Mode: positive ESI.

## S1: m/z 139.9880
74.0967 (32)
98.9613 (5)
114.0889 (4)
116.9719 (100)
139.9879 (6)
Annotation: Likely inorganic or metal-containing ion. Estimated probability 0.80. Elutes at 523 s.

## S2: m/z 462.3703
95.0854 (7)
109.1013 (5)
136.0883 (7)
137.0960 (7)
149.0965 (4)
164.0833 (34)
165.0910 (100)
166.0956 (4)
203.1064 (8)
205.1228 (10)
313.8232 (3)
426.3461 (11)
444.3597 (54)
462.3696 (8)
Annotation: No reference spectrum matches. Tentative formulas, best first: C25H53NO4P+, score 0.75; C27H48N3O3+, score 0.22. If right, neutral C25H52NO4P, [M+H]+. Assuming C25H53NO4P+: fragment formulas: 444.3597 C25H51NO3P+, 137.0960 C9H13O+, 109.1013 C8H13+, 95.0854 C7H11+. Neutral losses: H2O to 444.3597. Elutes at 524 s.

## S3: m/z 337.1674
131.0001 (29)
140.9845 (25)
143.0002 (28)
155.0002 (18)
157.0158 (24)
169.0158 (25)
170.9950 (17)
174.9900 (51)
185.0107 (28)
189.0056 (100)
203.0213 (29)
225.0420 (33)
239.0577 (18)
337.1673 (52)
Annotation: Probably not a sample metabolite as such: nickel adduct ion, NiC18H31O2+. Estimated probability 0.95. Elutes at 532 s.

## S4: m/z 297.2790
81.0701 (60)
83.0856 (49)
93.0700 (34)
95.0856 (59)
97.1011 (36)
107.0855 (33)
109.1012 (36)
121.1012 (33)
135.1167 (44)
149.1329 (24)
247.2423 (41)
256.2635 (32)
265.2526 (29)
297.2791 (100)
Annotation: Likely formula C19H36O2 ([M+H]+, ion C19H37O2+). Likely class: Fatty Acyls. Estimated probability 0.94. Elutes at 534 s.
Peaks:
  81.0701 C6H9+
  83.0856 C6H11+
  93.0700 C7H9+
  95.0856 C7H11+
  97.1011 C7H13+
  107.0855 C8H11+
  109.1012 C8H13+
  121.1012 C9H13+
  135.1167 C10H15+
  149.1329 C11H17+
  247.2423 C18H31+ (loss of CH6O2)
  265.2526 C18H33O+ (loss of CH4O)
  297.2791 C19H37O2+ (precursor)

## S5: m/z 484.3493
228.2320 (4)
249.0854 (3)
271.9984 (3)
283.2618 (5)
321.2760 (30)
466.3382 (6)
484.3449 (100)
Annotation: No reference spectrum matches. No confident formula. Neutral losses: H2O to 466.3382. Elutes at 536 s.

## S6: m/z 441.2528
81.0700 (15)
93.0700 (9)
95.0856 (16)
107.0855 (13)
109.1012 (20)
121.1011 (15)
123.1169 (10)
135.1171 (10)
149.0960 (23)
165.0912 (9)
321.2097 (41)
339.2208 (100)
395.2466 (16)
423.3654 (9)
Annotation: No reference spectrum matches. Tentative formulas, best first: C20H43O6P2+, score 0.25. Neutral losses: CH2O2 to 395.2466. Low-mass fragments fit 149.0960 C10H13O+, 135.1171 C10H15+, 123.1169 C9H15+, 121.1011 C9H13+, 109.1012 C8H13+, 107.0855 C8H11+, 95.0856 C7H11+, 93.0700 C7H9+, 81.0700 C6H9+. Elutes at 536 s.

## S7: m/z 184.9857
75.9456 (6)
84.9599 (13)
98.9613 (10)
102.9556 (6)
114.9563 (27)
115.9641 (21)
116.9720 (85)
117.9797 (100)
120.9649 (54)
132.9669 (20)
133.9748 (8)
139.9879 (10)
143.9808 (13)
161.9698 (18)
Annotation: Likely inorganic or metal-containing ion. Estimated probability 0.80. Elutes at 537 s.

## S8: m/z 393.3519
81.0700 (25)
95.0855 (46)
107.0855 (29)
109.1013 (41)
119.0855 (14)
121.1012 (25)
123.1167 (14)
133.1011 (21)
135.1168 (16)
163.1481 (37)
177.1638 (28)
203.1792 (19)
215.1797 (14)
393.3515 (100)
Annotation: Ion formula probably C29H45+. Estimated probability 0.86. Elutes at 542 s.
Peaks:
  81.0700 C6H9+
  95.0855 C7H11+
  107.0855 C8H11+
  109.1013 C8H13+
  119.0855 C9H11+
  121.1012 C9H13+
  123.1167 C9H15+
  133.1011 C10H13+
  135.1168 C10H15+
  163.1481 C12H19+
  177.1638 C13H21+
  203.1792 C15H23+
  215.1797 C16H23+
  393.3515 C29H45+ (precursor)

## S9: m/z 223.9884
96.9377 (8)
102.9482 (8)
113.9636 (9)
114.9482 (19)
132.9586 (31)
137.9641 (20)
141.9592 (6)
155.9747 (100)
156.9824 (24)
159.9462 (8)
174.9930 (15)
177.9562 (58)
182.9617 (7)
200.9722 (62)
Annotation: Likely inorganic or metal-containing ion. Estimated probability 0.80. Elutes at 543 s.

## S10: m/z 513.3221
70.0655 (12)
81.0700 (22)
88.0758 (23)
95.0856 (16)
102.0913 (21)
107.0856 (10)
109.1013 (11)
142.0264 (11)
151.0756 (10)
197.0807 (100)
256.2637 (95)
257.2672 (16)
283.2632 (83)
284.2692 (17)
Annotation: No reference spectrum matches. No confident formula. Low-mass fragments fit 151.0756 C9H11O2+, 109.1013 C8H13+, 107.0856 C8H11+, 102.0913 C5H12NO+, 95.0856 C7H11+, 88.0758 C4H10NO+, 81.0700 C6H9+, 70.0655 C4H8N+. Elutes at 550 s.

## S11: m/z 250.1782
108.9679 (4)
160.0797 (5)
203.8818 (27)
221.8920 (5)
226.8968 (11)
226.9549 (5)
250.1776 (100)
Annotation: Likely inorganic or metal-containing ion. Estimated probability 0.80. Elutes at 551 s.

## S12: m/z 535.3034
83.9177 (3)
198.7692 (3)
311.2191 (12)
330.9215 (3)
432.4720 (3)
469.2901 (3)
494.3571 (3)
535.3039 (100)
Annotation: Ion formula probably C31H44NaO6+. This scan alone may not settle the call. Elutes at 551 s.

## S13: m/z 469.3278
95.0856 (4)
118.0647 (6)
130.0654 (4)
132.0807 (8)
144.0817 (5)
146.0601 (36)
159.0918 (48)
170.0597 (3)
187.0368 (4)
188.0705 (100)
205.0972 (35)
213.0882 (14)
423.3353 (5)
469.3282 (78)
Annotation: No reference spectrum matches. No confident formula. Low-mass fragments fit 159.0918 C10H11N2+, 132.0807 C9H10N+, 118.0647 C8H8N+. Elutes at 556 s.

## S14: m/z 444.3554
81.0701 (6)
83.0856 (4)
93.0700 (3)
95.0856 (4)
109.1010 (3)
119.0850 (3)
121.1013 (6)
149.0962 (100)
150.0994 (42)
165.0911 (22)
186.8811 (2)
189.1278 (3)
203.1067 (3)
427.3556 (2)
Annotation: Ion formula probably C29H47O3+. What was isolated is the M+1 isotope of that ion. Estimated probability 0.77. Elutes at 560 s.

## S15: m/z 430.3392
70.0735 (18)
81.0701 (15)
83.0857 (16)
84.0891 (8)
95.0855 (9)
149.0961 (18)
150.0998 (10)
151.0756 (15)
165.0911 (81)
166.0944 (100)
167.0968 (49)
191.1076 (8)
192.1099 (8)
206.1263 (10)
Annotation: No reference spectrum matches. No confident formula. Low-mass fragments fit 151.0756 C9H11O2+, 149.0961 C10H13O+, 95.0855 C7H11+, 83.0857 C6H11+, 81.0701 C6H9+. Elutes at 560 s.

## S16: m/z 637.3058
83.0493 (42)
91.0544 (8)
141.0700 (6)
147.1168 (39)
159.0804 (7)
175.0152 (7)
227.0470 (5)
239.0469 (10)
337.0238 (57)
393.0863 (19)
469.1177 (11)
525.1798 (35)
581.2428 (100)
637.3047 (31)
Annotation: Ion formula probably C33H51O8P2+. Estimated probability 0.66. Elutes at 566 s.
Possible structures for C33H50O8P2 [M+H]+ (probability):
  CC(C)(C)c1ccc(OP2(=O)OCC3(CO2)COP(=O)(Oc2ccc(C(C)(C)C)cc2C(C)(C)C)OC3)c(C(C)(C)C)c1 31%
  something else 69%
Peaks:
  83.0493 C5H7O+
  91.0544 C7H7+
  141.0700 C11H9+
  147.1168 C11H15+
  159.0804 C11H11O+
  175.0152 C6H8O4P+
  227.0470 C10H12O4P+
  239.0469 C11H12O4P+
  337.0238 C11H15O8P2+
  393.0863 C15H23O8P2+
  469.1177 C21H27O8P2+
  525.1798 C25H35O8P2+
  581.2428 C29H43O8P2+ (loss of C4H8)
  637.3047 C33H51O8P2+ (precursor)

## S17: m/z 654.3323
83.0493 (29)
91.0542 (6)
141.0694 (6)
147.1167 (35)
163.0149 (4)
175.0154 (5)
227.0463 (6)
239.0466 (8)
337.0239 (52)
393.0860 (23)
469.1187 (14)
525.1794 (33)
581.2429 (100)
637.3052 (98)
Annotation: Likely formula C33H50O8P2 ([M+NH4]+, ion C33H54NO8P2+). Estimated probability 0.71. Elutes at 566 s.
Possible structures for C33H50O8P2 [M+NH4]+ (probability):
  CC(C)(C)c1ccc(OP2(=O)OCC3(CO2)COP(=O)(Oc2ccc(C(C)(C)C)cc2C(C)(C)C)OC3)c(C(C)(C)C)c1 34%
  something else 66%
Peaks:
  83.0493 C5H7O+
  91.0542 C7H7+
  141.0694 C11H9+
  147.1167 C11H15+
  175.0154 C6H8O4P+
  227.0463 C10H12O4P+
  239.0466 C11H12O4P+
  337.0239 C11H15O8P2+
  393.0860 C15H23O8P2+
  469.1187 C21H27O8P2+
  525.1794 C25H35O8P2+
  581.2429 C29H43O8P2+ (loss of C4H11N)
  637.3052 C33H51O8P2+ (loss of NH3)

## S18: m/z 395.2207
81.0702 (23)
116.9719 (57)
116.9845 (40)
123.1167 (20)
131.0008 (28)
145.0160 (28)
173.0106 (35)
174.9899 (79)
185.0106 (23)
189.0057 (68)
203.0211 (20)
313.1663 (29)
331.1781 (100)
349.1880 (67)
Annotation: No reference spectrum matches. No confident formula. Low-mass fragments fit 123.1167 C9H15+, 81.0702 C6H9+. Elutes at 569 s.

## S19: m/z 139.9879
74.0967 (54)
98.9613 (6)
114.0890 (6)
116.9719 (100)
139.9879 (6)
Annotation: Likely inorganic or metal-containing ion. Estimated probability 0.80. Elutes at 582 s.

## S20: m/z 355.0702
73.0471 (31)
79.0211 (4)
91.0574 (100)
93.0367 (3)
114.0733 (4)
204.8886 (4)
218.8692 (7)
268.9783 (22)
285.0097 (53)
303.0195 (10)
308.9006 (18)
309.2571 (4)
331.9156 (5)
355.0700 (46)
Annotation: Likely siloxane background ion. Estimated probability 0.95. Elutes at 587 s.

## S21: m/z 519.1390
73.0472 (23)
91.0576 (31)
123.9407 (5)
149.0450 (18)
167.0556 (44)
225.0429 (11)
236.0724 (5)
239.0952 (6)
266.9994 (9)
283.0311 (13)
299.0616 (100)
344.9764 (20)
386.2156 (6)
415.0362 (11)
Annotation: Likely siloxane background ion. Estimated probability 0.95. Elutes at 587 s.

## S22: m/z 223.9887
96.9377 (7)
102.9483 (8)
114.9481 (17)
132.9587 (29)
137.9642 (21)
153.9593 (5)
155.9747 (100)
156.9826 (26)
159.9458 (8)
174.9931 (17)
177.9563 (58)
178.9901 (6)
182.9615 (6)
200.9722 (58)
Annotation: Likely inorganic or metal-containing ion. Estimated probability 0.80. Elutes at 588 s.

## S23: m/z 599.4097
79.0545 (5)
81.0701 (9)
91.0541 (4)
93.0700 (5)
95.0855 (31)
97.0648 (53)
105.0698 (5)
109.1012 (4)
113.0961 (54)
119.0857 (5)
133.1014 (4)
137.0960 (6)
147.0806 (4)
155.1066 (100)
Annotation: Ion formula probably C40H55O4+. Estimated probability 0.67. Elutes at 589 s.
Peaks:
  79.0545 C6H7+
  81.0701 C6H9+
  91.0541 C7H7+
  93.0700 C7H9+
  95.0855 C7H11+
  97.0648 C6H9O+
  105.0698 C8H9+
  109.1012 C8H13+
  113.0961 C7H13O+
  119.0857 C9H11+
  137.0960 C9H13O+
  155.1066 C9H15O2+

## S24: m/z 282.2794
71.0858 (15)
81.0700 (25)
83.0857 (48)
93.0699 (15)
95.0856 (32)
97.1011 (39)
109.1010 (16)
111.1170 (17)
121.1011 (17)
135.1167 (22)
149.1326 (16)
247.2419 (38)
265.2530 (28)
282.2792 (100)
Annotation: Tentatively the lipid FA 18:1 amide (C18H35NO, [M+H]+). Estimated probability 0.52. Elutes at 590 s.
Peaks:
  71.0858 C5H11+
  81.0700 C6H9+
  83.0857 C6H11+
  93.0699 C7H9+
  95.0856 C7H11+
  97.1011 C7H13+
  109.1010 C8H13+
  111.1170 C8H15+
  121.1011 C9H13+
  135.1167 C10H15+
  149.1326 C11H17+
  247.2419 C18H31+ (loss of H2O + NH3)
  265.2530 C18H33O+ (loss of NH3)
  282.2792 C18H36NO+ (precursor)

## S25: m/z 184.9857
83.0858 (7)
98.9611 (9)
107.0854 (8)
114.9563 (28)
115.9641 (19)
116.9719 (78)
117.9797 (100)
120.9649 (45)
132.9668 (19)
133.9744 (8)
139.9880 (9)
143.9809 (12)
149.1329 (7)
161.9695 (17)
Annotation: Likely inorganic or metal-containing ion. Estimated probability 0.80. Elutes at 596 s.

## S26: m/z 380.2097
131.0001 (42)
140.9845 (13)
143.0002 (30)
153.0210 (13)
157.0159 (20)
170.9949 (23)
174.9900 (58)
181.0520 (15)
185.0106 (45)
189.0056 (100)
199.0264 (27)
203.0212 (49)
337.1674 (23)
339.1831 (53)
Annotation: Likely metal adduct ion. Estimated probability 0.87. Elutes at 597 s.

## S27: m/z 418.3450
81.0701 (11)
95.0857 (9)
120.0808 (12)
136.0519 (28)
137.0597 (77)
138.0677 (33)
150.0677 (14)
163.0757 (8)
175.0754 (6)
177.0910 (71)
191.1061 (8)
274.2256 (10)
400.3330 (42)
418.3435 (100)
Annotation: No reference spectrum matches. Tentative formulas, best first: C23H49NO3P+, score 0.24. Neutral losses: H2O to 400.3330. Low-mass fragments fit 120.0808 C8H10N+, 95.0857 C7H11+, 81.0701 C6H9+. Elutes at 598 s.

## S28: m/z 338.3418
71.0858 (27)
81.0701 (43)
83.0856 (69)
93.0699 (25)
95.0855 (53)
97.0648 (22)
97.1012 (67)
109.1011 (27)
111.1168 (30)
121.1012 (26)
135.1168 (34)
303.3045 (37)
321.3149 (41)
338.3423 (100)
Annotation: Likely formula C22H43NO ([M+H]+, ion C22H44NO+). Likely class: Fatty Acyls. Estimated probability 0.97. Elutes at 599 s.
Peaks:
  71.0858 C5H11+
  81.0701 C6H9+
  83.0856 C6H11+
  93.0699 C7H9+
  95.0855 C7H11+
  97.0648 C6H9O+
  97.1012 C7H13+
  109.1011 C8H13+
  111.1168 C8H15+
  121.1012 C9H13+
  135.1168 C10H15+
  303.3045 C22H39+ (loss of H2O + NH3)
  321.3149 C22H41O+ (loss of NH3)
  338.3423 C22H44NO+ (precursor)

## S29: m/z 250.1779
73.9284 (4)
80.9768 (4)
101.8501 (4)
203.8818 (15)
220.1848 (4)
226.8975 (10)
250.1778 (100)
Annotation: Composition C13H25NNaO2+; not identified further. Another ion of the same compound would help confirm this. Elutes at 604 s.

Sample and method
Organisms in the study include: Homo sapiens, Solanum lycopersicum
Mass spectrometer: Q Exactive
Extract: 70/30 methanol/water, SPE
Method: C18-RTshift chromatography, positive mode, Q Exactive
Group: mixture percent fecal 1_fecal 2_tomato_serum: 0_25_0_75
Material: mixture of extracts
Study: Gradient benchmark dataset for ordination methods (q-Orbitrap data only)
Keywords: non-targeted LC-MS/MS, metabolomics, Benchmarking dataset, Gradient benchmarking dataset
MassIVE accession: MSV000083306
